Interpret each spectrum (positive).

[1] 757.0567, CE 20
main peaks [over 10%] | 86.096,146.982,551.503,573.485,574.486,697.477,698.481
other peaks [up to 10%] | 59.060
Small ions: 86.096 C5H12N+, 59.060 C2H7N2+. Possible markers: 86.096 (leucine or isoleucine immonium). The spectrum may be mixed. Retention time: 9.2 min.

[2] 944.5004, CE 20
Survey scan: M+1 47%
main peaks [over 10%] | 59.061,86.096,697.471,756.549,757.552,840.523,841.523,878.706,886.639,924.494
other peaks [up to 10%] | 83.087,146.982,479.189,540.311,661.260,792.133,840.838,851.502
Precursor loses HF to 924.494. Small ions: 86.096 C5H12N+, 59.061 C2H7N2+. Possible markers: 86.096 (leucine or isoleucine immonium). Retention time: 9.3 min.

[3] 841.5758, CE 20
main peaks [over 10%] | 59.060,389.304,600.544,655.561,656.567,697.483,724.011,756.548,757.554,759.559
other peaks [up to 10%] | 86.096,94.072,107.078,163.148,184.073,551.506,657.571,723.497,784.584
Small ions: 86.096 C5H12N+, 59.060 C2H7N2+. The spectrum may be mixed. Retention time: 9.3 min.

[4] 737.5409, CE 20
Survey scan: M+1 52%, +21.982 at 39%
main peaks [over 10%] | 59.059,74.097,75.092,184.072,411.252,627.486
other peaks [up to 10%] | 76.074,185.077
Small ions: 75.092 C3H11N2+, 74.097 C4H12N+, 59.059 C2H7N2+. Retention time: 9.6 min.

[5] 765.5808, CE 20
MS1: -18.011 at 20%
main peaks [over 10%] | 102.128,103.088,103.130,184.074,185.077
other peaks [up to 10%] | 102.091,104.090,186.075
Small ions: 103.088 C4H11N2O+, 102.128 C6H16N+. Retention time: 9.7 min.

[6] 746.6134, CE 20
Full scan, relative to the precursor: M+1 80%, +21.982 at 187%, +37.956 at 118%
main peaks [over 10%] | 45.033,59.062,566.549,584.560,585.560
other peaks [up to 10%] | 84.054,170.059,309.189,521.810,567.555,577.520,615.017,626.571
Ranked ion formulas (unconfirmed): C41H85N3O6P+ 0.10. Precursor loses C6H10O5 to 584.560, C6H12O6 to 566.549. Small ions: 59.062 C2H7N2+, 45.033 C2H5O+. Retention time: 9.7 min.

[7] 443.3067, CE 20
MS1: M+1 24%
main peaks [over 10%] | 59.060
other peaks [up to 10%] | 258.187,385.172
Ranked ion formulas (unconfirmed): C30H39N2O+ 0.37. Small ions: 59.060 C2H7N2+. Retention time: 9.8 min.

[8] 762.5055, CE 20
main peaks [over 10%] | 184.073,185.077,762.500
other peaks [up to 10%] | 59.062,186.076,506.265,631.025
Ion formula probably C41H74NNaO8P+. (p = 0.78) The spectrum may be mixed. Retention time: 9.8 min.
Peak assignments: 506.265 C25H42NNaO6P+; 762.500 C41H74NNaO8P+ precursor

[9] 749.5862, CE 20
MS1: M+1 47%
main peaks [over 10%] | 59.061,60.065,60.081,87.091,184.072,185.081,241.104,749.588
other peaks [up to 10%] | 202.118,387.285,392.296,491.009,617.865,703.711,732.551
Ion formula probably C41H83NO8P+. What was isolated is the M+1 isotope of that ion. Retention time: 9.9 min.

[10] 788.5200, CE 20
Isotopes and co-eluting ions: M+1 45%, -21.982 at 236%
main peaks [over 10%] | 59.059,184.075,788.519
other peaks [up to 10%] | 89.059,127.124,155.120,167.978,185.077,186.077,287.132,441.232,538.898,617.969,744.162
Small ions: 127.124 C7H15N2+, 89.059 C4H9O2+, 59.059 C2H7N2+. Retention time: 10.1 min.

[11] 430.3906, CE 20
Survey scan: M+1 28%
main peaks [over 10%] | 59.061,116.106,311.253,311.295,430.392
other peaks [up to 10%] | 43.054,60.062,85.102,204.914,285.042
Small ions: 85.102 C6H13+, 59.061 C2H7N2+, 43.054 C3H7+. Retention time: 10.2 min.

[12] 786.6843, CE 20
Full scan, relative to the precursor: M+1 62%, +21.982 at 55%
main peaks [over 10%] | 59.061,89.059,124.110,184.074,456.899,504.246,509.830,557.046,577.880,600.859,606.617,607.615,624.634,625.631,712.468
other peaks [up to 10%] | 266.287,282.296,350.313,415.025,548.519
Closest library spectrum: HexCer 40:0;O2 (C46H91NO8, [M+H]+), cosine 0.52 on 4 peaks; too weak to name it. Precursor loses C6H10O5 to 624.634, C6H12O6 to 606.617. Small ions: 89.059 C4H9O2+, 59.061 C2H7N2+. Retention time: 11.1 min.

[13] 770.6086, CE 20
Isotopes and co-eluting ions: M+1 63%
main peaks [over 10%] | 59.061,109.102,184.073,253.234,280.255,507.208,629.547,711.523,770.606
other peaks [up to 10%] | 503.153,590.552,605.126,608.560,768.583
Small ions: 109.102 C8H13+, 59.061 C2H7N2+. Retention time: 11.1 min.

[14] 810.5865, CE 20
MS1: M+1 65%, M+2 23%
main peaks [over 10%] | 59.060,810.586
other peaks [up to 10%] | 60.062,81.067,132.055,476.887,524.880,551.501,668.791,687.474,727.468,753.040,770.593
Ion formula probably C44H85KNO9+. This ion alone may not settle the call. Retention time: 11.2 min.

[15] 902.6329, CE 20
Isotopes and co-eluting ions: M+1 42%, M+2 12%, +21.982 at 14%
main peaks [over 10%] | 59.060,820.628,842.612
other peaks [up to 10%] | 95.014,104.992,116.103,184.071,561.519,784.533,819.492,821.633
Precursor loses C2H4O2 to 842.612. Small ions: 59.060 C2H7N2+. Retention time: 11.3 min.

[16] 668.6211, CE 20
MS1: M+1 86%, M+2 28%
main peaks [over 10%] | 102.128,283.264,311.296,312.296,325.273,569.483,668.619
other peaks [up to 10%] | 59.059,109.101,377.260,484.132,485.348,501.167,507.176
Small ions: 102.128 C6H16N+, 59.059 C2H7N2+. Retention time: 11.3 min.

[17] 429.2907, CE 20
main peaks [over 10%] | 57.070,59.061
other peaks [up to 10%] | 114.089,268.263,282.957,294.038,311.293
Small ions: 59.061 C2H7N2+, 57.070 C4H9+. Retention time: 11.3 min.

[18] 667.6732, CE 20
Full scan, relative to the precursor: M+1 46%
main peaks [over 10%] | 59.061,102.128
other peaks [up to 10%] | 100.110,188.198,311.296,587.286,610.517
Ranked ion formulas (unconfirmed): C42H87N2O3+ 0.39. Small ions: 102.128 C6H16N+, 59.061 C2H7N2+. Retention time: 11.4 min.

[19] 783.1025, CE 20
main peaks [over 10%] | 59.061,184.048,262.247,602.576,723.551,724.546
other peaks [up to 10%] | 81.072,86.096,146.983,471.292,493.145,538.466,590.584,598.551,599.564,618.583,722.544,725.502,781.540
Small ions: 86.096 C5H12N+, 59.061 C2H7N2+. The spectrum may be mixed. Retention time: 11.5 min.

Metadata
Species named by the depositors: Mesocricetus auratus
Acquired on: Agilent 6545 QTOF
Run details: material: Brain; chromatography: Reversed phase; Agilent InfinityLab Poroshell 120 EC-C18 (100 x 3mm,2.7um)
Title: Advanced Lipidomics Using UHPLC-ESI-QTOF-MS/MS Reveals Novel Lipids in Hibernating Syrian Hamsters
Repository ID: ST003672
